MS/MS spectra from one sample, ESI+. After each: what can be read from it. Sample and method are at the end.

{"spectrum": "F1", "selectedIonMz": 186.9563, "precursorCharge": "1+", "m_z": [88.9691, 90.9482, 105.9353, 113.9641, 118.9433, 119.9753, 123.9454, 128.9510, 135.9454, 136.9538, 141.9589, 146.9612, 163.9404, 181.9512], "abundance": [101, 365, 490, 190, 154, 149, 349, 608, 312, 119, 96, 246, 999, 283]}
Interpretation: Reads as inorganic or metal-containing ion. Elutes at 6.1 min.

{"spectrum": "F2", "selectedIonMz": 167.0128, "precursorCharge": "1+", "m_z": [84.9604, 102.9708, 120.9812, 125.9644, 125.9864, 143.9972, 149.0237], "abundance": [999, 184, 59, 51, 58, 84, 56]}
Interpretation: Reads as inorganic or metal-containing ion. Elutes at 6.1 min.

{"spectrum": "F3", "selectedIonMz": 436.2819, "precursorCharge": "1+", "m_z": [81.0703, 93.0706, 95.0860, 107.0862, 109.1017, 121.1019, 149.0963, 155.0108, 167.1068, 189.1282, 203.1438, 237.1851, 373.2751, 436.2791], "abundance": [62, 49, 96, 52, 59, 51, 999, 156, 52, 150, 77, 175, 371, 70], "ion": ["C6H9+", "C7H9+", "C7H11+", "C8H11+", "C8H13+", "", "C10H13O+", "C3H8O5P+", "C10H15O2+", "C13H17O+", "C14H19O+", "C15H25O2+", "", "precursor"]}
Interpretation: Ion formula probably C21H43NO6P+. Another ion of the same compound would help confirm this. Elutes at 6.0 min.

{"spectrum": "F4", "selectedIonMz": 752.4502, "precursorCharge": "1+", "m_z": [76.0223, 84.0449, 116.0166, 144.0113, 162.0219, 165.0913, 179.0487, 233.0595, 308.0570, 308.0912, 427.3543, 484.2256, 635.0690, 670.4345], "abundance": [191, 49, 60, 99, 397, 409, 764, 259, 77, 999, 82, 42, 42, 50], "ion": ["C2H6NS+", "C4H6NO+", "C4H6NOS+", "C5H6NO2S+", "C5H8NO3S+", "C10H13O2+", "", "", "", "C10H18N3O6S+", "C24H47N2O4+", "", "", ""]}
Interpretation: Ion C39H66N3O9S+, likely [M+H]+ of C39H65N3O9S; structure open. Elutes at 6.0 min.

{"spectrum": "F5", "selectedIonMz": 490.2902, "precursorCharge": "1+", "m_z": [120.9663, 164.0083, 195.0025, 327.2895, 367.2821, 429.2382, 447.2487, 490.2904], "abundance": [121, 49, 71, 317, 36, 282, 999, 273], "ion": ["", "C2H8NNaO4P+", "C3H9NaO6P+", "C20H39O3+", "", "C20H39NaO6P+ loss of C2H7NO", "C20H41NaO7P+ loss of C2H5N", "precursor"]}
Interpretation: Tentatively the lipid LPE 17:0 (C22H46NO7P, [M+Na]+). Elutes at 6.1 min.

{"spectrum": "F6", "selectedIonMz": 462.2972, "precursorCharge": "1+", "m_z": [81.0707, 93.0705, 95.0861, 107.0858, 109.1016, 121.1015, 135.1176, 149.0964, 290.2844, 308.2953, 388.2646, 444.2882, 444.3474, 462.2978], "abundance": [228, 119, 223, 97, 102, 138, 124, 156, 726, 999, 97, 541, 164, 585], "ion": ["C6H9+", "C7H9+", "C7H11+", "C8H11+", "C8H13+", "", "C10H15+", "C10H13O+", "C20H36N+", "C20H38NO+", "", "C23H43NO5P+ loss of H2O", "", "precursor"]}
Interpretation: Probably LPE O-18:3, C23H44NO6P, as [M+H]+. Elutes at 6.0 min.

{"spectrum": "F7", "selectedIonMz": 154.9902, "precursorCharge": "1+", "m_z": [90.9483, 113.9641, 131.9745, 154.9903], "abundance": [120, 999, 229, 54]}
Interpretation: Reads as inorganic or metal-containing ion. Elutes at 6.1 min.

{"spectrum": "F8", "selectedIonMz": 226.2164, "precursorCharge": "1+", "m_z": [83.0861, 95.0861, 97.1017, 109.1016, 114.0916, 114.9567, 117.9800, 121.1014, 135.1170, 161.9453, 161.9697, 191.1796, 209.1902, 226.2167], "abundance": [352, 279, 270, 207, 223, 234, 239, 313, 346, 273, 478, 598, 430, 999], "ion": ["C6H11+", "C7H11+", "C7H13+", "C8H13+", "C6H12NO+", "", "", "", "", "", "", "C14H23+ loss of H2O + NH3", "C14H25O+ loss of NH3", "precursor"]}
Interpretation: Tentatively the lipid FA 14:1 amide (C14H27NO, [M+H]+). Elutes at 6.1 min.

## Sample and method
Sample origin: Mus musculus
Acquired on: Q Exactive
Preparation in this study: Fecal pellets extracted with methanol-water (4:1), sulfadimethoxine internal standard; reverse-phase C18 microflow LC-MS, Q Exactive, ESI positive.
Time: day 8
Method: C18 reverse phase, ESI positive, Q Exactive, microflow
Extract: methanol-water (4:1)
Health: healthy
Diet phase: returned to normal diet
Material: feces
Treatment: normal diet (control)
Title: 09182020 Mouse diet study microflow
